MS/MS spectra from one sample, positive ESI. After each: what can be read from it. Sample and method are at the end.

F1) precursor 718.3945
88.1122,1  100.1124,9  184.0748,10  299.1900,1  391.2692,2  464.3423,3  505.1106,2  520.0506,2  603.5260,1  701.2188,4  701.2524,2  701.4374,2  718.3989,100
Low-mass fragments fit 100.1124 C6H14N+, 88.1122 C5H14N+. Formula: undetermined. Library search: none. Retention time: 4.3 min.

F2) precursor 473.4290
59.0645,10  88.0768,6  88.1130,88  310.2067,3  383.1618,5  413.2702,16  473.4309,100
Low-mass fragments fit 88.1130 C5H14N+, 88.0768 C4H10NO+. Ranked ion formulas (unconfirmed): C27H57N2O4+ (45% of fragment height). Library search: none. Retention time: 3.0 min.

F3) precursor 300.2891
57.0740,6  69.0734,7  88.1120,10  95.0873,6  102.1295,6  121.1004,7  130.9381,8  133.0841,9  135.1171,12 [C10H15+ loss of C8H23NO2]  149.1309,11  163.1489,9 [C12H19+ loss of C6H19NO2]  180.9804,8  181.1585,7  187.0029,11  227.2002,12 [C14H27O2+ loss of C4H11N]  244.0687,7  247.2417,21 [C18H31+ loss of 2 H2O + NH3]  265.2533,39 [C18H33O+ loss of H2O + NH3]  282.0516,5  283.1755,29  283.2651,100 [C18H35O2+ loss of NH3]  300.2891,50 [C18H38NO2+ precursor]
A weak lead: FA 18:1, C18H34O2, [M+NH4]+. This scan alone may not settle the call. Retention time: 3.3 min.

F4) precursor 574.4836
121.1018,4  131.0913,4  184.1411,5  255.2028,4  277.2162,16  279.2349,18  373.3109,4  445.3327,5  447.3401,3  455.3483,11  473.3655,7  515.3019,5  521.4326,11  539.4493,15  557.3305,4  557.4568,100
Neutral losses: H2O + NH3 to 539.4493. Ranked ion formulas (unconfirmed): C36H64NO4+ (47% of fragment height). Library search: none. Retention time: 3.5 min.

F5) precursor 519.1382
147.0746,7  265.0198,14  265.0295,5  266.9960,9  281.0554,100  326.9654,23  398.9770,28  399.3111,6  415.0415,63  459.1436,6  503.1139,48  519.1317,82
Likely siloxane background ion. Retention time: 3.0 min.

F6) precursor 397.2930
107.0926,1  119.0866,11 [C9H11+]  133.0623,2  133.1024,1 [C10H13+]  207.0983,1  256.9649,1  263.1195,1  263.1385,2  267.1121,1  337.1523,1  337.1808,1  337.1970,5  337.2896,1  397.2940,100 [C21H42NaO5+ precursor]
Likely formula C21H42O5 ([M+Na]+, ion C21H42NaO5+). This ion alone may not settle the call. Retention time: 2.5 min.

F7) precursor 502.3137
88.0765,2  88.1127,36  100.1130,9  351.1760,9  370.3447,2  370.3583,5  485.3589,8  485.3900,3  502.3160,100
Low-mass fragments fit 100.1130 C6H14N+, 88.1127 C5H14N+, 88.0765 C4H10NO+. Formula: undetermined. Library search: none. Retention time: 2.9 min.

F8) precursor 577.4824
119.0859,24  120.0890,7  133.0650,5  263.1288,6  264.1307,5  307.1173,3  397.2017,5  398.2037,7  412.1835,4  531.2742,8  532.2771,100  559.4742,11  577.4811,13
Neutral losses: H2O to 559.4742. Low-mass fragments fit 119.0859 C9H11+. Formula: undetermined. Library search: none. Retention time: 3.0 min.

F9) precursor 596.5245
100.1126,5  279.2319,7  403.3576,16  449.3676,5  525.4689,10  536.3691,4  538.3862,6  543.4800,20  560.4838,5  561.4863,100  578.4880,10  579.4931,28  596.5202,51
Ranked ion formulas (unconfirmed): C36H70NO5+ (52% of fragment height). Under C36H70NO5+: assigned ions: 561.4863 C36H65O4+, 543.4800 C36H63O3+, 525.4689 C36H61O2+, 279.2319 C18H31O2+. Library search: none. Retention time: 2.8 min.

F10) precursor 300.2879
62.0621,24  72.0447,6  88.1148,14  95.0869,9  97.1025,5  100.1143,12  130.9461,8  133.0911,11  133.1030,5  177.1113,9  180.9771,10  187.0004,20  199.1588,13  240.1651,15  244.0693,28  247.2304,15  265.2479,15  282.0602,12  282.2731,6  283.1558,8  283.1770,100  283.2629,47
Best ion formula, uncertain: C18H38NO2+. Retention time: 2.3 min.

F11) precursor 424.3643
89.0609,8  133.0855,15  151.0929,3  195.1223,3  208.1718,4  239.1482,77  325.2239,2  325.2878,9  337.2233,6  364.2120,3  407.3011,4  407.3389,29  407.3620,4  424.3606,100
Neutral losses: NH3 to 407.3389. Low-mass fragments fit 89.0609 C4H9O2+. Formula: undetermined. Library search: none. Retention time: 3.5 min.

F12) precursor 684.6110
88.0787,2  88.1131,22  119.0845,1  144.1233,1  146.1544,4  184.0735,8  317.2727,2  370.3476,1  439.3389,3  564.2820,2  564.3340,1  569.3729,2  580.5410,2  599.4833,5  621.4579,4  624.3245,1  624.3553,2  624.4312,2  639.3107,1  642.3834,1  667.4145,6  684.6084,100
Low-mass fragments fit 146.1544 C8H20NO+, 88.1131 C5H14N+. Formula: undetermined. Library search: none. Retention time: 2.9 min.

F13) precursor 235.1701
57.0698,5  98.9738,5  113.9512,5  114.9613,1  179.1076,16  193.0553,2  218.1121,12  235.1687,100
[M+H]+ of C15H22O2; a weak lead is 3,5-Ditert-butyl-4-hydroxybenzaldehyde, CC(C)(C)c1cc(C=O)cc(C(C)(C)C)c1O or something close to it. Retention time: 3.4 min.

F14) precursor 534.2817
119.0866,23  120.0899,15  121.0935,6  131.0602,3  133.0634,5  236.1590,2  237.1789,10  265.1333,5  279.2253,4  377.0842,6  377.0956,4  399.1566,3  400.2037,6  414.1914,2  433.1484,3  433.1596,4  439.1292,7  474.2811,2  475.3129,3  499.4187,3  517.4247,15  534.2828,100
Low-mass fragments fit 131.0602 C8H7N2+, 119.0866 C9H11+. Formula: undetermined. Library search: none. Retention time: 2.8 min.

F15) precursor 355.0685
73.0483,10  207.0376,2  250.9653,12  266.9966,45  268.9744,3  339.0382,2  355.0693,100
Likely siloxane background ion. Retention time: 3.0 min.

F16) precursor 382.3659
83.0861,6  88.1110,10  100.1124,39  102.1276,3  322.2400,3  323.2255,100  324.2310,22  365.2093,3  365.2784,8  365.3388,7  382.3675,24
Likely formula C24H47NO2 ([M+H]+, ion C24H48NO2+). Retention time: 3.1 min.

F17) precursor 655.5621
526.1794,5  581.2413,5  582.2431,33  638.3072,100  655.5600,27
Best ion formula, uncertain: C38H75N2O6+. This ion alone may not settle the call. Much of the strong signal is not assigned to this ion. Retention time: 2.8 min.

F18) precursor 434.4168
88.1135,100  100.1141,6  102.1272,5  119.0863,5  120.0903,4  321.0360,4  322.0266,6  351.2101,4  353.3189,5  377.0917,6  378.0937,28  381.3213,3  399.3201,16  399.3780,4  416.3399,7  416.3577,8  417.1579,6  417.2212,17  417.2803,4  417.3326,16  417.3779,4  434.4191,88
Low-mass fragments fit 119.0863 C9H11+, 102.1272 C6H16N+. Formula: undetermined. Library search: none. Retention time: 2.8 min.

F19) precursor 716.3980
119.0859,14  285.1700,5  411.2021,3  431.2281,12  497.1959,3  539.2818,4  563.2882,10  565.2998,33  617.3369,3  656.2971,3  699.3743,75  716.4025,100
Neutral losses: NH3 to 699.3743. Low-mass fragments fit 119.0859 C9H11+. Ranked ion formulas (unconfirmed): C31H62N3O13S+ (93% of fragment height). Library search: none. Retention time: 4.2 min.

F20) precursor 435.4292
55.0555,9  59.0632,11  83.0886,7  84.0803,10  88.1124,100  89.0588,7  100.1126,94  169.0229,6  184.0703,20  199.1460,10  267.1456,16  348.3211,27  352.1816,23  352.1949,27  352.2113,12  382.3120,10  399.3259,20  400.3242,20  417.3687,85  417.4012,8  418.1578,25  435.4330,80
Best ion formula, uncertain: C28H55N2O+. Retention time: 3.7 min.

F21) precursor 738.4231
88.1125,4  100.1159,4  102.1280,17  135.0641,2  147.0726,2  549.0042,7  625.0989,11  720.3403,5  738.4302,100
Low-mass fragments fit 102.1280 C6H16N+, 88.1125 C5H14N+. Formula: undetermined. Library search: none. Retention time: 3.4 min.

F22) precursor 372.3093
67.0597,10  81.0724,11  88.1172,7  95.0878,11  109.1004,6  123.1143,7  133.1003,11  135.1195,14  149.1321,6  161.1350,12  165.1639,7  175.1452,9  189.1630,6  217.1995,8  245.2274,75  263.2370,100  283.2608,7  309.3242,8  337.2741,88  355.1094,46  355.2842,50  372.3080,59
Neutral losses: NH3 to 355.2842, H2O + NH3 to 337.2741. Ranked ion formulas (unconfirmed): C21H42NO4+ (47% of fragment height). Under C21H42NO4+: fragments: 355.2842 C21H39O4+, 337.2741 C21H37O3+, 263.2370 C18H31O+, 245.2274 C18H29+, 165.1639 C12H21+, 149.1321 C11H17+. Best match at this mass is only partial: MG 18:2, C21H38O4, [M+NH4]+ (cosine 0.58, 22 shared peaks). Retention time: 2.3 min.

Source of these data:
Sample origin: Rattus norvegicus
Study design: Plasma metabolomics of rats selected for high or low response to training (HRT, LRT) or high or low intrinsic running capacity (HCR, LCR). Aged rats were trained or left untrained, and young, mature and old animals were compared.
Method: RP LC-QTOF
Material: plasma
Project: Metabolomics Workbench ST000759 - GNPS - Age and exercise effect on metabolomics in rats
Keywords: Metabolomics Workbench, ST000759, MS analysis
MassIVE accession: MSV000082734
